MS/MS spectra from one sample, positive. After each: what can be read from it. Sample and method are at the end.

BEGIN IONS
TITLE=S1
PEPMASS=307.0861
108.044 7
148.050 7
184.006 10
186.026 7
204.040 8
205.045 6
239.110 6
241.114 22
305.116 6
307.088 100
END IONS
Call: Likely formula C13H14N4O3S ([M+H]+, ion C13H15N4O3S+). Class: Benzene and substituted derivatives. This scan alone may not settle the call. It comes off at 2.4 min.
Ranked candidates for C13H14N4O3S [M+H]+: Cc1cc(C)nc(NS(=O)(=O)c2ccc(NC=O)cc2)n1 (0.37) | formylsulfamethin, Cc1cc(NS(=O)(=O)c2ccc(NC=O)cc2)nc(C)n1 (0.09) | C=Nc1ccc(S(=O)(=O)Nc2nc(C)cc(C)n2)cc1O (in silico) (0.03) | none of these (0.51)

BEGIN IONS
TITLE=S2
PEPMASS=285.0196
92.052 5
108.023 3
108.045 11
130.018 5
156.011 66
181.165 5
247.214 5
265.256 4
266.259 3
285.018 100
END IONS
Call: [M+H]+ of C10H9ClN4O2S; best candidate, uncertain: Sulfaclozine, Nc1ccc(S(=O)(=O)Nc2cncc(Cl)n2)cc1. Class: Benzene and substituted derivatives. It comes off at 2.8 min.
Ranked candidates for C10H9ClN4O2S [M+H]+: Sulfaclozine, Nc1ccc(S(=O)(=O)Nc2cncc(Cl)n2)cc1 (0.57) | Sulfachloropyridazine, Nc1ccc(S(=O)(=O)Nc2ccc(Cl)nn2)cc1 (0.33) | sulfachlorpyrazine, Nc1ccc(S(=O)(=O)Nc2cnc(Cl)cn2)cc1 (0.05) | none of these (0.05)

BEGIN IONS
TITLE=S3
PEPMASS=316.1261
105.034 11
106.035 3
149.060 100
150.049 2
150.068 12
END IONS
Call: [M+H]+ of C18H18O5; best candidate, uncertain: Diethylene glycol dibenzoate, O=C(OCCOCCOC(=O)c1ccccc1)c1ccccc1. The selected precursor is its M+1 isotope peak. It comes off at 3.5 min.

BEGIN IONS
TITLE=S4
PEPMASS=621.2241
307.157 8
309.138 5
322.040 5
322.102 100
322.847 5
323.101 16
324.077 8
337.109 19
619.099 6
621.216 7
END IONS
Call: Likely formula C17H17NO4 ([2M+Na]+, ion C34H34N2NaO8+). Another ion of the same compound would help confirm this. It comes off at 4.6 min.

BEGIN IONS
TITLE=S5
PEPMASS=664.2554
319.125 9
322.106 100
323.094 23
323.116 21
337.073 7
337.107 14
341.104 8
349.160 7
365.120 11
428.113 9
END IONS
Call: Tentative formulas, best first: C32H42NO14+ (85% of fragment height). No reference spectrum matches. It comes off at 4.7 min.

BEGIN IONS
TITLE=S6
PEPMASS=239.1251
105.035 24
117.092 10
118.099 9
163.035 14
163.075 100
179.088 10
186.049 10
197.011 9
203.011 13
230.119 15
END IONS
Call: Likely formula C13H18O4 ([M+H]+, ion C13H19O4+). Class: Benzene and substituted derivatives. This scan alone may not settle the call. It comes off at 5.0 min.

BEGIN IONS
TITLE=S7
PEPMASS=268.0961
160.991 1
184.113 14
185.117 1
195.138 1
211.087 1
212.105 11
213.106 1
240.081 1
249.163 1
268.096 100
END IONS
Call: Ion formula probably C16H14NO3+. Another ion of the same compound would help confirm this. It comes off at 5.0 min.

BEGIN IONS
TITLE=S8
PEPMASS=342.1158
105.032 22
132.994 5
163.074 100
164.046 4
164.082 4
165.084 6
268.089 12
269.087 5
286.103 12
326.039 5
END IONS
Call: Tentative formulas, best first: C19H20NO3S+ (72% of fragment height). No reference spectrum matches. It comes off at 5.0 min.

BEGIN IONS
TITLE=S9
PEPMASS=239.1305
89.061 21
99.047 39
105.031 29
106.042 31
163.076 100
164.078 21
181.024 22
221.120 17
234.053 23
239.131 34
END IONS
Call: Precursor loses H2O to 221.120. Small ions: 89.061 C4H9O2+. Commonly read as 89.061 (polyethylene glycol unit), though other structures fit. No formula scored well. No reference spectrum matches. It comes off at 5.5 min.

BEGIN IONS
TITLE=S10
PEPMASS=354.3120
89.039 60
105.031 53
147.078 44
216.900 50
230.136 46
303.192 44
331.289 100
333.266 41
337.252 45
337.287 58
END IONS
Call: Precursor loses NH3 to 337.287. No formula scored well. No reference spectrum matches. It comes off at 6.9 min.

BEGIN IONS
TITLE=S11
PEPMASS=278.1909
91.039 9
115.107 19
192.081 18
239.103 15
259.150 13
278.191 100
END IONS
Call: Ion formula probably C20H24N+. This scan alone may not settle the call. It comes off at 9.4 min.

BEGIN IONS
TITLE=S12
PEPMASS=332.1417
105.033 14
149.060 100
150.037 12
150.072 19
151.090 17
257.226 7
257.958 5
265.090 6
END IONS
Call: Tentative formulas, best first: C17H22N3O2S+ (85% of fragment height). Top candidate: [M+H]+ of C17H21N3O2S. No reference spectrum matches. It comes off at 9.5 min.

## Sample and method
Mass spectrometer: maXis
Method: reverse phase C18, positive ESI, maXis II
Run type: pooled QC
Title: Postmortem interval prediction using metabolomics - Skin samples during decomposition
